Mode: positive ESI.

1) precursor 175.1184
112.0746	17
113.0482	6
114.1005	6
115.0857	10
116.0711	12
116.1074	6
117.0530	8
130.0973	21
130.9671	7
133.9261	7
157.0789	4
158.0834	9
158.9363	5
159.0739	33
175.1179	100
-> Composition C6H15N4O2+; not identified further. This scan alone may not settle the call. tR 0.3 min.

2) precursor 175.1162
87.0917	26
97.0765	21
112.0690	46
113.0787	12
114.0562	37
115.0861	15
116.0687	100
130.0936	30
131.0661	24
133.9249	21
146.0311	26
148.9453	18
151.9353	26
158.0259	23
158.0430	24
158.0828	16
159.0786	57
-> Losses from the precursor: CH3NO to 130.0936. No confident formula. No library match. tR 0.3 min.

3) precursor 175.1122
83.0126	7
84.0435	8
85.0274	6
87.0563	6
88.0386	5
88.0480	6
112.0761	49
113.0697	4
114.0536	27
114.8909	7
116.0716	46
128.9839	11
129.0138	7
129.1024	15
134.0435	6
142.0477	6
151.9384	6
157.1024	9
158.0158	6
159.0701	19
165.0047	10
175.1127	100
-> Losses from the precursor: H2O to 157.1024. No confident formula. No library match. tR 0.3 min.

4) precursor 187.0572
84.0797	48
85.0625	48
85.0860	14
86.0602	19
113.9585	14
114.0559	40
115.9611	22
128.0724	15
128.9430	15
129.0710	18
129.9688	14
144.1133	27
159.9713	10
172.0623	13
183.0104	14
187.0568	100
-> No confident formula. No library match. tR 0.3 min.

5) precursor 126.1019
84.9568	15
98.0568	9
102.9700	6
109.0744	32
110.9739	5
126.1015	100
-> Ion formula probably C6H12N3+. This scan alone may not settle the call. tR 0.3 min.

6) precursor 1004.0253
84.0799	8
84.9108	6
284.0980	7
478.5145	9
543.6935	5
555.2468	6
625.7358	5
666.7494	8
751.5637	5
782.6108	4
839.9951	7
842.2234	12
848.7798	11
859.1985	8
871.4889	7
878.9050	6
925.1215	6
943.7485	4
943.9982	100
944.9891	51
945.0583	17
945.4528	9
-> Losses from the precursor: C2H4O2 to 943.9982. No confident formula. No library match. tR 0.7 min.

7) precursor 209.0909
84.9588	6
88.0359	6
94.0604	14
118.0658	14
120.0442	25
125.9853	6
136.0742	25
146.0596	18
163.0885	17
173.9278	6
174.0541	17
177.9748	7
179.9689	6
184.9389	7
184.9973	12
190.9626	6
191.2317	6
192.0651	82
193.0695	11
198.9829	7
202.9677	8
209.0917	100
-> Likely Kynurenine, Nc1ccccc1C(=O)CC(N)C(=O)O (C10H12N2O3, [M+H]+). Likely class: Organooxygen compounds. This scan alone may not settle the call. tR 0.9 min.
Structure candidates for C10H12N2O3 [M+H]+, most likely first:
Kynurenine, Nc1ccccc1C(=O)CC(N)C(=O)O: 89%
something else: 11%
Annotated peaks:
m/z 118.0658 C8H8N+ (C2H5NO3 lost)
m/z 120.0442 C7H6NO+ (C3H7NO2 lost)
m/z 146.0596 C9H8NO+ (CH5NO2 lost)
m/z 174.0541 C10H8NO2+ (H2O + NH3 lost)
m/z 192.0651 C10H10NO3+ (NH3 lost)
m/z 209.0917 precursor

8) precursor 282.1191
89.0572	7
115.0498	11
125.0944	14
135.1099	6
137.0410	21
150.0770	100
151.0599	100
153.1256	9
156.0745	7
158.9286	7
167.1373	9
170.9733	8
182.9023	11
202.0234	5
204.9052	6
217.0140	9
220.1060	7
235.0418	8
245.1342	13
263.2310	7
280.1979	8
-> Ion formula probably C11H16N5O4+. This scan alone may not settle the call. tR 1.7 min.
Annotated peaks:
m/z 115.0498 C4H7N2O2+ (C7H9N3O2 lost)
m/z 150.0770 C6H8N5+ (C5H8O4 lost)

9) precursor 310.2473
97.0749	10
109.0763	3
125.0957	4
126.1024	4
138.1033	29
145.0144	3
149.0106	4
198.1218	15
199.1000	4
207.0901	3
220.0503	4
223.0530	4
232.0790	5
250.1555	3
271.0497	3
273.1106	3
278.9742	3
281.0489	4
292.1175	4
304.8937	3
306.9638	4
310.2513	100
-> No confident formula. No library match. tR 2.4 min.

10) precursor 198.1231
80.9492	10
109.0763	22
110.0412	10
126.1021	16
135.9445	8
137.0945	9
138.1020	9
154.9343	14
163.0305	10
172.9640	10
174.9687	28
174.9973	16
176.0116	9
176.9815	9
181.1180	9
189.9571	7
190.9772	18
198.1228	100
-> Losses from the precursor: C2H4O2 to 138.1020. No confident formula. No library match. tR 2.4 min.

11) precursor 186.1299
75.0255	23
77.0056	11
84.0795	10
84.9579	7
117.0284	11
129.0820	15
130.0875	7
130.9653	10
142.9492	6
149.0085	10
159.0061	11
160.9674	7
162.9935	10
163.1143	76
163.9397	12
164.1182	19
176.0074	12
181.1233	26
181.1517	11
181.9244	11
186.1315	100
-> No confident formula. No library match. tR 2.6 min.

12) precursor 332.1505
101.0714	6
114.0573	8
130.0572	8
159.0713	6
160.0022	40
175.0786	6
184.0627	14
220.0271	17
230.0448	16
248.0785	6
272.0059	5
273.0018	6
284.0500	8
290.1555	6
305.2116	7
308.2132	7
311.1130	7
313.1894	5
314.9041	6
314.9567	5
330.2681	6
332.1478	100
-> No confident formula. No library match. tR 2.7 min.

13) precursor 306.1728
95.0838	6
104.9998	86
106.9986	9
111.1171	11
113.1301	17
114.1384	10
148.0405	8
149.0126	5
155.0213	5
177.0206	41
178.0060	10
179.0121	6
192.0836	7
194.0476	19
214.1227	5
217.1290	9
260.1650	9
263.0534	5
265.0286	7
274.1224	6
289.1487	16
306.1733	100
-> Ranked ion formulas (unconfirmed): C14H28NO4S+ (59% of fragment height). The first would be C14H27NO4S as [M+H]+. Assuming C14H28NO4S+: assigned ions: 289.1487 C14H25O4S+, 194.0476 C6H12NO4S+, 192.0836 C11H14NS+, 177.0206 C6H9O4S+, 111.1171 C8H15+, 104.9998 C3H5O2S+. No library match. tR 2.8 min.

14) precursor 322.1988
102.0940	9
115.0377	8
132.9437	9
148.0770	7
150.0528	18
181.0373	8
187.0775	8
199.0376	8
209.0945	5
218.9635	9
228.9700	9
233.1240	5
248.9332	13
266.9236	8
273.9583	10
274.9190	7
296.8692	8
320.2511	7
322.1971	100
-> Composition C16H29NNaO4+; not identified further. This ion alone may not settle the call. tR 2.8 min.

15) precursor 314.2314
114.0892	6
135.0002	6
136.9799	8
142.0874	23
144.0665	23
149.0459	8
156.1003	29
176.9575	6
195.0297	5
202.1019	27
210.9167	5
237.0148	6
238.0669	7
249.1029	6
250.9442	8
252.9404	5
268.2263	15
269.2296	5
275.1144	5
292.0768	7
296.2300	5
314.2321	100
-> Ion formula probably C17H32NO4+. tR 2.8 min.

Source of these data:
Organism: Mus musculus
Instrument: Bruker impact HD (Q-TOF)
Preparation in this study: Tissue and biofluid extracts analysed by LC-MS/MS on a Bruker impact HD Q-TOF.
Time: embryonic day 17.5
Project: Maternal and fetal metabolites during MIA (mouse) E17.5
Tags: Microbiome, pregnancy, fetomaternal
